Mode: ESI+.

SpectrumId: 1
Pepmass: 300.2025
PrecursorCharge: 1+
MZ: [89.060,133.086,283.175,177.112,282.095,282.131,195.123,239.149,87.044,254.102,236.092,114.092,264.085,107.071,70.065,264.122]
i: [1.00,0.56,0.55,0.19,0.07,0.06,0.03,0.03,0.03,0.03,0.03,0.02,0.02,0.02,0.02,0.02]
annotation: ["C4H9O2+ (piece *CCOCCO)","C6H13O3+ (piece *CCOCCOCCO)","C12H27O7+ (loss of NH3)",null,null,null,null,null,null,null,null,null,null,null,null,null]
Annotation: [M+NH4]+ of C12H26O7, probably Hexaethylene glycol, OCCOCCOCCOCCOCCOCCO. It comes off at 74 s.
Possible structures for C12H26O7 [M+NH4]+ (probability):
0.80 Hexaethylene glycol, OCCOCCOCCOCCOCCOCCO
0.20 other

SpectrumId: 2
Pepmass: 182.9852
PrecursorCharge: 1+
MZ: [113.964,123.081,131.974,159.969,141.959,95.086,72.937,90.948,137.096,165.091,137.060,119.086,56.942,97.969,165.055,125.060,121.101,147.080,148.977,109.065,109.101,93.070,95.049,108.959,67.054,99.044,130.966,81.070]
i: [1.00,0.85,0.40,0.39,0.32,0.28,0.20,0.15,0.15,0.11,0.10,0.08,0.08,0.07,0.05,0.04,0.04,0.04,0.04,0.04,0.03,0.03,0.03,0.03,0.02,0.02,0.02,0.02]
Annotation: Likely inorganic or metal-containing ion. It comes off at 112 s.

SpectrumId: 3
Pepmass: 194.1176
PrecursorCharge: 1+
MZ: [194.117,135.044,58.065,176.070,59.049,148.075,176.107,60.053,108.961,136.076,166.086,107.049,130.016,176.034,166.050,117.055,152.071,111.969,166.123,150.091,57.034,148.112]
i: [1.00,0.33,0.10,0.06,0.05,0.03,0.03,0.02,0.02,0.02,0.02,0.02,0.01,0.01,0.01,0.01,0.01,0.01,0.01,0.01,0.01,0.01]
annotation: ["C11H16NO2+ precursor","C8H7O2+ (loss of C3H9N)","C3H8N+ (loss of C8H8O2)",null,"C3H7O+ (loss of C8H9NO)","C9H10NO+ (loss of C2H6O)","C11H14NO+ (loss of H2O)",null,null,"C8H10NO+ (loss of C3H6O)","C9H12NO2+ (loss of C2H4)","C7H7O+ (loss of C4H9NO)",null,null,null,null,null,null,null,null,null,null]
Annotation: [M]+ of C11H16NO2; a weak lead is (4-carboxyphenyl)methyl-trimethylazanium, C[N+](C)(C)Cc1ccc(C(=O)O)cc1 or something close to it. It comes off at 116 s.
Possible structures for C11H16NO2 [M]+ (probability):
0.32 (4-carboxyphenyl)methyl-trimethylazanium, C[N+](C)(C)Cc1ccc(C(=O)O)cc1
0.06 (3-carboxyphenyl)methyl-trimethylazanium, C[N+](C)(C)Cc1cccc(C(=O)O)c1
0.62 other

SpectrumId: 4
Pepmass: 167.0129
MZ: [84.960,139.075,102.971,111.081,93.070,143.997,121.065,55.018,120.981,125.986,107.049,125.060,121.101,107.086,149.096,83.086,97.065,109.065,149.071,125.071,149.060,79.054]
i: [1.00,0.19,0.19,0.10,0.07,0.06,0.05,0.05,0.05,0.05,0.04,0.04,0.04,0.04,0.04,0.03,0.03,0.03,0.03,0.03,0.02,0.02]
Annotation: Reads as calcium adduct ion (CaC5H7N2O2+). A better scan would help confirm this. It comes off at 106 s.

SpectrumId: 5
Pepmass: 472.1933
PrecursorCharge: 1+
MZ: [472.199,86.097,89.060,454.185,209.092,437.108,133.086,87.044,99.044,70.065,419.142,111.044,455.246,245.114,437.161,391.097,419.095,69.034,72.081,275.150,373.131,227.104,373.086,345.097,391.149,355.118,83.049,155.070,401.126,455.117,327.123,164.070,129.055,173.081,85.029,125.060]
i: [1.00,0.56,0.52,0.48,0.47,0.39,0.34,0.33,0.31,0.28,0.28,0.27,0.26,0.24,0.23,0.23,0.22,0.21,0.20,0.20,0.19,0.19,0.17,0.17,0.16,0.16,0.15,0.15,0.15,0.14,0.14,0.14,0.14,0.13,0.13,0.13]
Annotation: Fragments with one fitting formula: 155.070 C8H11O3+, 133.086 C6H13O3+, 129.055 C6H9O3+, 125.060 C7H9O2+, 111.044 C6H7O2+, 99.044 C5H7O2+, 89.060 C4H9O2+, 87.044 C4H7O2+, 86.097 C5H12N+, 85.029 C4H5O2+, 83.049 C5H7O+, 72.081 C4H10N+, 70.065 C4H8N+, 69.034 C4H5O+. Often a marker: 133.086 (polyethylene glycol unit), 89.060 (polyethylene glycol unit), 70.065 (proline immonium); isomers are possible. It comes off at 70 s.

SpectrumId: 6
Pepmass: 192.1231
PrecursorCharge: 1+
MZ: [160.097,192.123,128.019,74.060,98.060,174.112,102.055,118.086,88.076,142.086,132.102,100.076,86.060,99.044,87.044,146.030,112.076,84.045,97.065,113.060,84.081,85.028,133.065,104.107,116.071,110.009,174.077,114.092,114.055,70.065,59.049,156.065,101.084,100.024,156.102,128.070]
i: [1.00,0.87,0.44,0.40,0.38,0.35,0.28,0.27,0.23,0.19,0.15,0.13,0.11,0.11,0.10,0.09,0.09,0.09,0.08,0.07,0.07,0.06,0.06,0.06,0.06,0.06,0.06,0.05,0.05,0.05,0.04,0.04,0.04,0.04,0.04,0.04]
annotation: ["C7H14NO3+ (loss of CH4O)","C8H18NO4+ precursor",null,"C3H8NO+ (loss of C5H10O3)","C5H8NO+ (loss of C3H10O3)","C8H16NO3+ (loss of H2O)","C4H8NO2+ (loss of C4H10O2)","C5H12NO2+ (loss of C3H6O2)","C4H10NO+ (loss of C4H8O3)","C7H12NO2+ (loss of CH6O2)","C6H14NO2+ (loss of C2H4O2)","C5H10NO+ (loss of C3H8O3)","C4H8NO+ (loss of C4H10O3)","C5H7O2+ (loss of C3H11NO2)","C4H7O2+ (loss of C4H11NO2)",null,"C6H10NO+ (loss of C2H8O3)","C4H6NO+ (loss of C4H12O3)","C6H9O+ (loss of C2H9NO3)","C6H9O2+ (loss of C2H9NO2)","C5H10N+ (loss of C3H8O4)","C4H5O2+ (loss of C4H13NO2)",null,"C5H14NO+ (loss of C3H4O3)","C5H10NO2+ (loss of C3H8O2)",null,null,"C6H12NO+ (loss of C2H6O3)","C5H8NO2+ (loss of C3H10O2)","C4H8N+ (loss of C4H10O4)","C3H7O+ (loss of C5H11NO3)",null,null,null,"C8H14NO2+ (loss of 2 H2O)","C6H10NO2+ (loss of C2H8O2)"]
Annotation: Likely formula C8H17NO4 ([M+H]+, ion C8H18NO4+). It comes off at 67 s.

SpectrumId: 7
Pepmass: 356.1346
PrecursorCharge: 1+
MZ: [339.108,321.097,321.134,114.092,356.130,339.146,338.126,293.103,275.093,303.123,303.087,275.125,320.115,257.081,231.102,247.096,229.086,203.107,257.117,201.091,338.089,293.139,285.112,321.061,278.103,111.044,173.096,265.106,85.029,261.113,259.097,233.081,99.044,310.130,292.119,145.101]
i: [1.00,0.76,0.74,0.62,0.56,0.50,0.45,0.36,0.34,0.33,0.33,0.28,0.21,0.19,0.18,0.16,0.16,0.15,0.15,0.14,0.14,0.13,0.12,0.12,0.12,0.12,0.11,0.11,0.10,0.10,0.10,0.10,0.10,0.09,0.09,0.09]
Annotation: Losses from the precursor: NH3 to 339.108, H2O + NH3 to 321.097. Fragments with one fitting formula: 114.092 C6H12NO+, 111.044 C6H7O2+, 99.044 C5H7O2+, 85.029 C4H5O2+. It comes off at 97 s.

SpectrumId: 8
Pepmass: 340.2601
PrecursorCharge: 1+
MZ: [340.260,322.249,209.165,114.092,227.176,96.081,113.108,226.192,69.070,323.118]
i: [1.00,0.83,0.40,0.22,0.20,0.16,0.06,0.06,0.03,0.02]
annotation: ["C18H34N3O3+ precursor","C18H32N3O2+ (loss of H2O)","C12H21N2O+ (loss of C6H13NO2)","C6H12NO+","C12H23N2O2+ (loss of C6H11NO)","C6H10N+","C6H13N2+","C12H24N3O+ (loss of C6H10O2)",null,null]
Annotation: [M+H]+ of C18H33N3O3, probably O=C1CCCCCNC(=O)CCCCCNC(=O)CCCCCN1. Class: Lactams. It comes off at 98 s.
Possible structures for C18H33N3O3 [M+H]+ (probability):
0.75 O=C1CCCCCNC(=O)CCCCCNC(=O)CCCCCN1
0.25 other

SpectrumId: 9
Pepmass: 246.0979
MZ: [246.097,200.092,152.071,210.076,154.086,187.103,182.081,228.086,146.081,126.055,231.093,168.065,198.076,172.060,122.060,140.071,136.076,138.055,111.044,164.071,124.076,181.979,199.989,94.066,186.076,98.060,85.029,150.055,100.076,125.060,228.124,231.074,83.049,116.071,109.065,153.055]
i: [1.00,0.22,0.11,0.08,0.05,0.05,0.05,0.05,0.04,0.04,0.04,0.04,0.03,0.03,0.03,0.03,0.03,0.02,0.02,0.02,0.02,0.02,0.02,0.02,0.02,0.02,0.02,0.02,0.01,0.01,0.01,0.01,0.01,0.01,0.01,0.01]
annotation: ["C10H16NO6+ precursor","C9H14NO4+ (loss of CH2O2)","C8H10NO2+ (loss of C2H6O4)","C10H12NO4+ (loss of 2 H2O)","C8H12NO2+ (loss of C2H4O4)",null,"C9H12NO3+ (loss of CH2O2 + H2O)","C10H14NO5+ (loss of H2O)","C6H12NO3+ (loss of C4H4O3)","C6H8NO2+ (loss of C4H8O4)",null,"C8H10NO3+ (loss of C2H6O3)","C9H12NO4+ (loss of CH4O2)","C7H10NO4+ (loss of C3H6O2)","C7H8NO+ (loss of C3H8O5)","C7H10NO2+ (loss of C3H6O4)","C8H10NO+ (loss of C2H6O5)","C7H8NO2+ (loss of C3H8O4)","C6H7O2+ (loss of C4H9NO4)","C9H10NO2+ (loss of CH6O4)","C7H10NO+ (loss of C3H6O5)",null,null,"C6H8N+ (loss of C4H8O6)","C8H12NO4+ (loss of C2H4O2)","C5H8NO+ (loss of C5H8O5)","C4H5O2+ (loss of C6H11NO4)","C8H8NO2+ (loss of C2H8O4)","C5H10NO+ (loss of C5H6O5)","C7H9O2+ (loss of C3H7NO4)",null,null,"C5H7O+ (loss of C5H9NO5)","C5H10NO2+ (loss of C5H6O4)","C7H9O+ (loss of C3H7NO5)","C8H9O3+ (loss of C2H7NO3)"]
Annotation: Tentatively Mycosporine glycine, COC1=C(NCC(=O)O)CC(O)(CO)CC1=O (C10H15NO6, [M+H]+). It comes off at 67 s.
Possible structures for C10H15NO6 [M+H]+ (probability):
0.52 Mycosporine glycine, COC1=C(NCC(=O)O)CC(O)(CO)CC1=O
0.48 other

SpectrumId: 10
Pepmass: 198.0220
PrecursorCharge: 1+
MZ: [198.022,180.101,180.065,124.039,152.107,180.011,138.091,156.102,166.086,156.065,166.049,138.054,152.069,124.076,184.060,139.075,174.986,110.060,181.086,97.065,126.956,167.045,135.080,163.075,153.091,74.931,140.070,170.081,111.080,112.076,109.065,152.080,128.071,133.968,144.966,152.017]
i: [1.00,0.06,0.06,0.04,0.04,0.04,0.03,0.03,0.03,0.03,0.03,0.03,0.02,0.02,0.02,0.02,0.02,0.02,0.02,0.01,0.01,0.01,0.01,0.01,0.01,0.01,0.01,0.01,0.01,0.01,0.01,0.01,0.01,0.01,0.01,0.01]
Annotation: Losses from the precursor: H2O to 180.011, CH2O2 to 152.017. Fragments with one fitting formula: 124.039 C6H6NO2+, 110.060 C6H8NO+. It comes off at 89 s.

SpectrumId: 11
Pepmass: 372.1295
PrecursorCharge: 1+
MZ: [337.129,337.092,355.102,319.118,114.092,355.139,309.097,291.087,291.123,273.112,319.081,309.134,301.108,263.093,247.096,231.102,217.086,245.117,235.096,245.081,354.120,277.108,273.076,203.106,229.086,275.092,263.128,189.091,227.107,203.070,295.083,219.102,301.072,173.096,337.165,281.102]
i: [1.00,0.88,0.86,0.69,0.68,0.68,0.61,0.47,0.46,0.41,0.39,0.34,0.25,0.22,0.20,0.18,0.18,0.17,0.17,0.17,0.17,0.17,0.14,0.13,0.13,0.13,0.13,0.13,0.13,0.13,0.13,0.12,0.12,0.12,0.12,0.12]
annotation: [null,"C16H17O8+ (loss of H2O + NH3)","C16H19O9+ (loss of NH3)",null,null,null,"C15H17O7+ (loss of CH5NO2)","C15H15O6+ (loss of CH7NO3)",null,null,"C16H15O7+ (loss of 2 H2O + NH3)",null,null,null,"C14H15O4+ (loss of C2H7NO5)","C14H15O3+ (loss of C2H7NO6)","C13H13O3+ (loss of C3H9NO6)","C15H17O3+ (loss of CH5NO6)","C13H15O4+ (loss of C3H7NO5)","C14H13O4+ (loss of C2H9NO5)",null,"C15H17O5+ (loss of CH5NO4)","C15H13O5+ (loss of CH9NO4)","C13H15O2+ (loss of C3H7NO7)","C14H13O3+ (loss of C2H9NO6)","C15H15O5+ (loss of CH7NO4)","C15H19O4+ (loss of CH3NO5)","C12H13O2+ (loss of C4H9NO7)","C15H15O2+ (loss of CH7NO7)","C12H11O3+ (loss of C4H11NO6)","C14H15O7+ (loss of C2H7NO2)","C13H15O3+ (loss of C3H7NO6)","C16H13O6+ (loss of H9NO3)","C12H13O+ (loss of C4H9NO8)",null,"C14H17O6+ (loss of C2H5NO3)"]
Annotation: Composition C16H22NO9+; not identified further. It comes off at 117 s.

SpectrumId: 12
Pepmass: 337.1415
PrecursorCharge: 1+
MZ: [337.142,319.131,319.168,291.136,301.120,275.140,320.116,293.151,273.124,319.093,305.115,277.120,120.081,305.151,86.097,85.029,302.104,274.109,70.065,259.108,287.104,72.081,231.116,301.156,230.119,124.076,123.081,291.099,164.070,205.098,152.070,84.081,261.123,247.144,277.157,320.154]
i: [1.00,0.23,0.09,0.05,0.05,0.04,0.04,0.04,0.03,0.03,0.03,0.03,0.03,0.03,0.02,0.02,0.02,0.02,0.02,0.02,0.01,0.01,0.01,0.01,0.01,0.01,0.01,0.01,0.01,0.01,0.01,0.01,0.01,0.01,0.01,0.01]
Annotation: Losses from the precursor: NH3 to 320.116, H2O to 319.131, 2 H2O to 301.120, CH2O2 to 291.136. Fragments with one fitting formula: 124.076 C7H10NO+, 120.081 C8H10N+, 86.097 C5H12N+, 85.029 C4H5O2+, 84.081 C5H10N+, 72.081 C4H10N+, 70.065 C4H8N+. It comes off at 71 s.

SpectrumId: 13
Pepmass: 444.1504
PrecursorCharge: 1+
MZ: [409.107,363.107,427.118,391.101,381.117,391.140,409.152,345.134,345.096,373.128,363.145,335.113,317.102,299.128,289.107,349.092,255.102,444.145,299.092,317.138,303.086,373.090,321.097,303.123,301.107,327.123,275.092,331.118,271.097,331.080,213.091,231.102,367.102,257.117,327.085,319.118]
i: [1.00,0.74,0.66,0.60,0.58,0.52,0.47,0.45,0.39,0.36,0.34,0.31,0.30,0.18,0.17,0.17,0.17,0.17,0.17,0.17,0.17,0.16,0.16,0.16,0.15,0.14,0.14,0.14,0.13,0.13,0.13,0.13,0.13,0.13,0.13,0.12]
annotation: [null,"C18H19O8+ (loss of CH7NO3)",null,"C19H19O9+ (loss of 2 H2O + NH3)","C18H21O9+ (loss of CH5NO2)",null,null,null,"C18H17O7+ (loss of CH9NO4)",null,null,"C17H19O7+ (loss of C2H7NO4)","C17H17O6+ (loss of C2H9NO5)","C18H19O4+ (loss of CH7NO7)","C16H17O5+ (loss of C3H9NO6)","C17H17O8+ (loss of C2H9NO3)","C16H15O3+ (loss of C3H11NO8)","C19H26NO11+ precursor","C17H15O5+ (loss of C2H11NO6)","C18H21O5+ (loss of CH5NO6)","C16H15O6+ (loss of C3H11NO5)",null,"C16H17O7+ (loss of C3H9NO4)","C17H19O5+ (loss of C2H7NO6)","C17H17O5+ (loss of C2H9NO6)",null,"C15H15O5+ (loss of C4H11NO6)","C18H19O6+ (loss of CH7NO5)","C16H15O4+ (loss of C3H11NO7)","C17H15O7+ (loss of C2H11NO4)","C14H13O2+","C14H15O3+","C17H19O9+ (loss of C2H7NO2)","C16H17O3+ (loss of C3H9NO8)","C18H15O6+ (loss of CH11NO5)","C17H19O6+ (loss of C2H7NO5)"]
Annotation: Likely formula C19H22O11 ([M+NH4]+, ion C19H26NO11+). It comes off at 135 s.

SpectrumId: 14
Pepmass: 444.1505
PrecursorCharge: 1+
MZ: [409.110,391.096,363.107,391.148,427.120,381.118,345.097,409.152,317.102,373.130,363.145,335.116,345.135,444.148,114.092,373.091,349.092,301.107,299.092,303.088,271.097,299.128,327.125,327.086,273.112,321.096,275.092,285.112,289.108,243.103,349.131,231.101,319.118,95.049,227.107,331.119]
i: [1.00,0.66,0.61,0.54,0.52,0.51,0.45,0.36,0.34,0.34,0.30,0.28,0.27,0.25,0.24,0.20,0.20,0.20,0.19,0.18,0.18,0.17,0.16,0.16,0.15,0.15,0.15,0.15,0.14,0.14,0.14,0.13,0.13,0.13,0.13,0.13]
annotation: [null,null,"C18H19O8+ (loss of CH7NO3)","C16H25NO10+•",null,"C18H21O9+ (loss of CH5NO2)","C18H17O7+ (loss of CH9NO4)",null,"C17H17O6+ (loss of C2H9NO5)",null,null,null,null,"C19H26NO11+ precursor",null,null,"C17H17O8+ (loss of C2H9NO3)","C17H17O5+ (loss of C2H9NO6)","C17H15O5+ (loss of C2H11NO6)","C16H15O6+ (loss of C3H11NO5)","C16H15O4+ (loss of C3H11NO7)","C18H19O4+ (loss of CH7NO7)",null,"C18H15O6+ (loss of CH11NO5)","C16H17O4+ (loss of C3H9NO7)","C16H17O7+ (loss of C3H9NO4)","C15H15O5+ (loss of C4H11NO6)","C17H17O4+ (loss of C2H9NO7)","C16H17O5+ (loss of C3H9NO6)","C15H15O3+",null,"C14H15O3+","C17H19O6+ (loss of C2H7NO5)","C6H7O+","C15H15O2+","C18H19O6+ (loss of CH7NO5)"]
Annotation: Composition C19H26NO11+; not identified further. It comes off at 92 s.

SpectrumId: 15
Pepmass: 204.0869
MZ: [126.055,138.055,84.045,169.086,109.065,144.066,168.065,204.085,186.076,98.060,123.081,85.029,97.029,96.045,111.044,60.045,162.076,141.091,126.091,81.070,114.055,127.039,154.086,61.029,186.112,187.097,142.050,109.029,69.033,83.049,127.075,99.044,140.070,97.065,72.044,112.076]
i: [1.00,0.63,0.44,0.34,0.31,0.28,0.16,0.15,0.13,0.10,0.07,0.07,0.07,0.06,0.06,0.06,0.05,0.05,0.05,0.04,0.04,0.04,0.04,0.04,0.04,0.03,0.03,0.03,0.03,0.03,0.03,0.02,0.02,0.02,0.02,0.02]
annotation: ["C6H8NO2+ (loss of C2H6O3)","C7H8NO2+ (loss of CH6O3)","C4H6NO+ (loss of C4H8O4)",null,"C7H9O+ (loss of CH5NO4)","C6H10NO3+ (loss of C2H4O2)","C8H10NO3+ (loss of 2 H2O)","C8H14NO5+ precursor","C8H12NO4+ (loss of H2O)","C5H8NO+ (loss of C3H6O4)",null,"C4H5O2+ (loss of C4H9NO3)","C5H5O2+ (loss of C3H9NO3)","C5H6NO+ (loss of C3H8O4)","C6H7O2+ (loss of C2H7NO3)","C2H6NO+ (loss of C6H8O4)","C6H12NO4+ (loss of C2H2O)",null,"C7H12NO+ (loss of CH2O4)","C6H9+ (loss of C2H5NO5)","C5H8NO2+ (loss of C3H6O3)",null,null,null,null,null,null,null,null,null,null,null,null,null,null,null]
Annotation: [M+H-H2O]+ of C8H15NO6; probably N-acetylglucosamine, CC(=O)NC1C(O)OC(CO)C(O)C1O or a near isomer. It comes off at 69 s.
Possible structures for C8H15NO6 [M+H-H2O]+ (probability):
0.44 N-acetylglucosamine, CC(=O)NC1C(O)OC(CO)C(O)C1O
0.05 N-Acetyl-D-Mannosamine, CC(=O)NC(C=O)C(O)C(O)C(O)CO
0.51 other

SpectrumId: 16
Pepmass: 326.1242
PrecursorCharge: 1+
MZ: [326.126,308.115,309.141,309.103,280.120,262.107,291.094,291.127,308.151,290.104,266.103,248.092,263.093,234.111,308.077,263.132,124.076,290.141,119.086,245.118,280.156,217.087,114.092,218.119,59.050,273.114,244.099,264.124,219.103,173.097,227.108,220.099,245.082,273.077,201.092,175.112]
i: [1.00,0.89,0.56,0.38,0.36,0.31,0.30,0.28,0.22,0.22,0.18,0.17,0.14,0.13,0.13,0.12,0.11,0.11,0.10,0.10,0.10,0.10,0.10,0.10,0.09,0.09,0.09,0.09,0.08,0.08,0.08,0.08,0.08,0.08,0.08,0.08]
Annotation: Composition C15H20NO7+; not identified further. Another ion of the same compound would help confirm this. It comes off at 84 s.

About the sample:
Source given for the study: environmental samples
Mass spectrometer: Q Exactive
Preparation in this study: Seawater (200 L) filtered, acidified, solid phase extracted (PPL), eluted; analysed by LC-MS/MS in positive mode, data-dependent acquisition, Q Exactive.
Setting: pier surface seawater
Method: positive mode, MS2 DDA, Q Exactive
Material: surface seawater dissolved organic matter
Extract: solid phase extraction (PPL)
Study: DOM Inter-Lab LC-MS/MS study - SIO DOM sample
